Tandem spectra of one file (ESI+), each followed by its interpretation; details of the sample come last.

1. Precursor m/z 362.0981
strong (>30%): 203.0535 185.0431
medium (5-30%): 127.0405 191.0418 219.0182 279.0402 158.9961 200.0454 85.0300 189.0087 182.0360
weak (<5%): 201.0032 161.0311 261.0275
Ion formula probably C14H17N3NaO7+. Another ion of the same compound would help confirm this. Retention time: 20 s.

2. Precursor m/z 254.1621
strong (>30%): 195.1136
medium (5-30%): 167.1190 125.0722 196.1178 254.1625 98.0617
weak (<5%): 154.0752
Fragment formulas: 195.1136 C10H15N2O2+, 167.1190 C9H15N2O+, 125.0722 C6H9N2O+. Tentatively Verpacamide A, NC(N)=NCCCC1NC(=O)C2CCCN2C1=O or a related isomer (C11H19N5O2, [M+H]+). Retention time: 25 s.
Ranked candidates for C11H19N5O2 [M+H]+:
  Verpacamide A, NC(N)=NCCCC1NC(=O)C2CCCN2C1=O, p=68%
  not listed, p=32%

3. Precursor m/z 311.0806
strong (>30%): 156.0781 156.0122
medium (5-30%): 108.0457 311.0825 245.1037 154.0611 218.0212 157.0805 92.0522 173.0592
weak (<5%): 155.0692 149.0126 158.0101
Assigned ions: 245.1037 C12H13N4O2+, 156.0781 C6H10N3O2+, 156.0122 C6H6NO2S+, 108.0457 C6H6NO+. [M+H]+ of C12H14N4O4S, probably Sulfadimethoxine, COc1cc(NS(=O)(=O)c2ccc(N)cc2)nc(OC)n1. Likely class: Benzene and substituted derivatives. Retention time: 259 s.
Ranked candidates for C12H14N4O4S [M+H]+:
  Sulfadimethoxine, COc1cc(NS(=O)(=O)c2ccc(N)cc2)nc(OC)n1, p=79%
  sulphamoprine, COc1cc(OC)nc(NS(=O)(=O)c2ccc(N)cc2)n1, p=9%
  Sulfadoxine, COc1ncnc(NS(=O)(=O)c2ccc(N)cc2)c1OC, p=5%
  not listed, p=7%

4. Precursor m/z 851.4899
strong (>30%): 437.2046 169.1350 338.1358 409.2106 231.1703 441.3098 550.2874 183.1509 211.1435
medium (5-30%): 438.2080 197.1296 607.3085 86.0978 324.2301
Fragments with one fitting formula: 169.1350 C9H17N2O+, 86.0978 C5H12N+. Formula: undetermined. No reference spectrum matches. Retention time: 309 s.

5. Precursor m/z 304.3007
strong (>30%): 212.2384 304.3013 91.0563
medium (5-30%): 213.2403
Likely Benzododecinium, CCCCCCCCCCCC[N+](C)(C)Cc1ccccc1 or a close isomer (C21H38N, [M]+). Likely class: Benzene and substituted derivatives. This scan alone may not settle the call. Retention time: 413 s.
Ranked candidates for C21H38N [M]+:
  Benzododecinium, CCCCCCCCCCCC[N+](C)(C)Cc1ccccc1, p=90%
  not listed, p=10%

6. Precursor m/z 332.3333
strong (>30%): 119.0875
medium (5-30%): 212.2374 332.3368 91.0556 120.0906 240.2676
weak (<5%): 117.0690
Ion formula probably C23H42N+. This scan alone may not settle the call. Some main peaks are unassigned, so the spectrum may be mixed. Retention time: 448 s.

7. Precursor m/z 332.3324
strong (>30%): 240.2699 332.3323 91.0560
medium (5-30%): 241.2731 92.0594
Tentatively dodecyl-[(4-ethylphenyl)methyl]-dimethylazanium, CCCCCCCCCCCC[N+](C)(C)Cc1ccc(CC)cc1 or a related isomer (C23H42N, [M]+). This scan alone may not settle the call. Retention time: 453 s.
Ranked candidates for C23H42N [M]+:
  dodecyl-[(4-ethylphenyl)methyl]-dimethylazanium, CCCCCCCCCCCC[N+](C)(C)Cc1ccc(CC)cc1, p=54%
  not listed, p=46%

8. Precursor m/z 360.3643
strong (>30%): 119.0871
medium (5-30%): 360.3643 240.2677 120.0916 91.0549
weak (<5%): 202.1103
Fragments: 119.0871 C9H11+, 91.0549 C7H7+. Tentatively (4-ethylphenyl)methyl-dimethyl-tetradecylazanium, CCCCCCCCCCCCCC[N+](C)(C)Cc1ccc(CC)cc1 or a related isomer (C25H46N, [M]+). Likely class: Benzene and substituted derivatives. Retention time: 486 s.
Ranked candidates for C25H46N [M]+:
  (4-ethylphenyl)methyl-dimethyl-tetradecylazanium, CCCCCCCCCCCCCC[N+](C)(C)Cc1ccc(CC)cc1, p=62%
  not listed, p=38%

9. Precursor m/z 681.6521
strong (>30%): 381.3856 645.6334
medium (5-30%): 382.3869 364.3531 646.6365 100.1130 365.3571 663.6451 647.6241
Neutral losses: 2 H2O to 645.6334. Fragments: 645.6334 C42H81N2O2+, 381.3856 C24H49N2O+, 100.1130 C6H14N+. Tentatively CCCCCCC(O)CCCCCCCCCCC(=O)NCCCCCCNC(=O)CCCCCCCCCCC(O)CCCCCC or a related isomer (C42H84N2O4, [M+H]+). Likely class: Fatty Acyls. Retention time: 579 s.
Ranked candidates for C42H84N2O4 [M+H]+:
  CCCCCCC(O)CCCCCCCCCCC(=O)NCCCCCCNC(=O)CCCCCCCCCCC(O)CCCCCC, p=51%
  CCCCCCCCC(O)CCCCCCCCC(=O)NCCCCCCNC(=O)CCCCCCCCC(O)CCCCCCCC, p=4%
  not listed, p=45%

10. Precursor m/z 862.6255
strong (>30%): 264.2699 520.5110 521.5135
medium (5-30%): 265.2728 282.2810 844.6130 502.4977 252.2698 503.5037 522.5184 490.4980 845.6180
Likely formula C46H87NO13 ([M+H]+, ion C46H88NO13+). Likely class: Sphingolipids. This scan alone may not settle the call. Retention time: 600 s.

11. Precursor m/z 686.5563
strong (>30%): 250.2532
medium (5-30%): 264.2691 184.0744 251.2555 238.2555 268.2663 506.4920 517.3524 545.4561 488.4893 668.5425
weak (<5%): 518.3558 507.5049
A weak lead: HexCer 33:1;O2, C39H75NO8, [M+H]+. Retention time: 610 s.

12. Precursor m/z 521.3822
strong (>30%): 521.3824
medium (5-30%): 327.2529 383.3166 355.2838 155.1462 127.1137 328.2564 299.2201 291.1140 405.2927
Ion formula probably C29H54NaO6+. Retention time: 643 s.

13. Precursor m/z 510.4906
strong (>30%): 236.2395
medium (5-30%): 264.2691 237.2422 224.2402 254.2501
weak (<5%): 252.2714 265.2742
Assigned ions: 264.2691 C18H34N+, 236.2395 C16H30N+. Probably Cer 32:1;O2, C32H63NO3, as [M+H]+. Retention time: 646 s.

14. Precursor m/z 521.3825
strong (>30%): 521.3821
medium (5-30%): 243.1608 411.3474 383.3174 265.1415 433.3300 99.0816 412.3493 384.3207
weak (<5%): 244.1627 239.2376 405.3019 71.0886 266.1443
Assigned ions: 433.3300 C25H46NaO4+, 265.1415 C13H22NaO4+, 243.1608 C13H23O4+, 99.0816 C6H11O+. Ion formula probably C29H54NaO6+. Retention time: 649 s.

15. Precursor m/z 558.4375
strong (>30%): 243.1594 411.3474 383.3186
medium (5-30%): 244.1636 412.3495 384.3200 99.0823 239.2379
Assigned ions: 411.3474 C25H47O4+, 383.3186 C23H43O4+, 243.1594 C13H23O4+. Ion formula probably C31H60NO7+. Retention time: 650 s.

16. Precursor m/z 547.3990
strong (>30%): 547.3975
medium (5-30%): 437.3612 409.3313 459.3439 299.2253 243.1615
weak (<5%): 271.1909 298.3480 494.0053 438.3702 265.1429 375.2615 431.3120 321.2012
Ion formula probably C31H56NaO6+. Retention time: 650 s.

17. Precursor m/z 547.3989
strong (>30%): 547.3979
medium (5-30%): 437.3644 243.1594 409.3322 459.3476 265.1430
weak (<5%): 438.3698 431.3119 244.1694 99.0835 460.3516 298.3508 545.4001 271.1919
Main product ions: 271.1919 C15H27O4+, 265.1430 C13H22NaO4+. Ion formula probably C31H56NaO6+. Retention time: 651 s.

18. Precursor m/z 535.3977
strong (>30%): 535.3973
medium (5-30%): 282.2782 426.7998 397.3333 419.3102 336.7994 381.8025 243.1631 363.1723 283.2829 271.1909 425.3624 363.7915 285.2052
The ion is C30H56NaO6+. This scan alone may not settle the call. Retention time: 659 s.

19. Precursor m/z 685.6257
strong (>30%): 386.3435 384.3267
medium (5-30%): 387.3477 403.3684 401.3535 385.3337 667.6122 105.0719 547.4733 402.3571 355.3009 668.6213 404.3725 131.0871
Fragments: 403.3684 C26H47N2O+, 386.3435 C26H44NO+, 384.3267 C26H42NO+. Ion formula probably C44H81N2O3+. Retention time: 664 s.
Ranked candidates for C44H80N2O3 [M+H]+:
  CCCCCCCCCCCCCCCCCC(=O)NCc1cccc(CNC(=O)CCCCCCCCCCC(O)CCCCCC)c1, p=26%
  not listed, p=74%

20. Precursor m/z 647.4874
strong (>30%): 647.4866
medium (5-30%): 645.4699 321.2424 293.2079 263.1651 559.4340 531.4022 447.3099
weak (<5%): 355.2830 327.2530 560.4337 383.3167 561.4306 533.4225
Ion formula probably C37H68NaO7+. This scan alone may not settle the call. Retention time: 665 s.

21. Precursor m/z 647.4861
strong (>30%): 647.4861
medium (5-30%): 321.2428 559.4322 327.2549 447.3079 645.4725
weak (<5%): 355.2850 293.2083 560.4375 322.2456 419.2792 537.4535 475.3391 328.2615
Ion formula probably C37H68NaO7+. This scan alone may not settle the call. Retention time: 666 s.

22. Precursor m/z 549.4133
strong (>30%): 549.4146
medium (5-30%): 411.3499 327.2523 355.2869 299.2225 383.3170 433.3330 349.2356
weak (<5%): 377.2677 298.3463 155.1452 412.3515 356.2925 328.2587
Ion formula probably C31H58NaO6+. Retention time: 671 s.

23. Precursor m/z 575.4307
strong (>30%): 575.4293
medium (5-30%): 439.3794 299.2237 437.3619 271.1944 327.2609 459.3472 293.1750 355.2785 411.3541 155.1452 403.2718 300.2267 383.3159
Ion formula probably C33H60NaO6+. Retention time: 674 s.

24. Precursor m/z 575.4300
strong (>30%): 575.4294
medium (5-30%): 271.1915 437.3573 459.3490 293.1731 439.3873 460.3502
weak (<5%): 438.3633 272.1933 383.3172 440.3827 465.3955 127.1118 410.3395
Ion formula probably C33H60NaO6+. This scan alone may not settle the call. Retention time: 676 s.

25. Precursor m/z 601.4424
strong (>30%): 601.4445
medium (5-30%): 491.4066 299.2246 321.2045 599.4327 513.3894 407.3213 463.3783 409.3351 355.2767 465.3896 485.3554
Ion formula probably C35H62NaO6+. This scan alone may not settle the call. Retention time: 679 s.

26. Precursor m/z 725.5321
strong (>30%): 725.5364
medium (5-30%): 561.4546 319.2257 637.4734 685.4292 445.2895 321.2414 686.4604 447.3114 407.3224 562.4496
Ion formula probably C43H74NaO7+. This scan alone may not settle the call. Retention time: 684 s.

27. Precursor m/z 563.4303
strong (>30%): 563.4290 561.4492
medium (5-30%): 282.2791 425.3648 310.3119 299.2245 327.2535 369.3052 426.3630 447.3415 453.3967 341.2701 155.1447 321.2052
The ion is C32H60NaO6+. This scan alone may not settle the call. Retention time: 685 s.

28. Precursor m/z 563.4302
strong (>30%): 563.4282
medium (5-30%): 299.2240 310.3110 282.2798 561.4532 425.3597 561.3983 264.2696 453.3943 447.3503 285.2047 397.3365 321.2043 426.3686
The ion is C32H60NaO6+. This scan alone may not settle the call. Retention time: 687 s.

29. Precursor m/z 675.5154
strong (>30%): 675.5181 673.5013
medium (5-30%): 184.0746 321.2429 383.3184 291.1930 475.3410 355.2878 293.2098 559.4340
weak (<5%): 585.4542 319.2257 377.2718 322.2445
Ion formula probably C39H72NaO7+. This scan alone may not settle the call. Retention time: 689 s.

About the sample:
Source given for the study: food metagenome
MS platform: maXis
Extract: ethanol-water
Method: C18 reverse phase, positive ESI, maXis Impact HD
Material: food
Study: GFOP - Food - Plate1-26;28
Tags: Food, Global FoodOmics, GFOP, Beverage
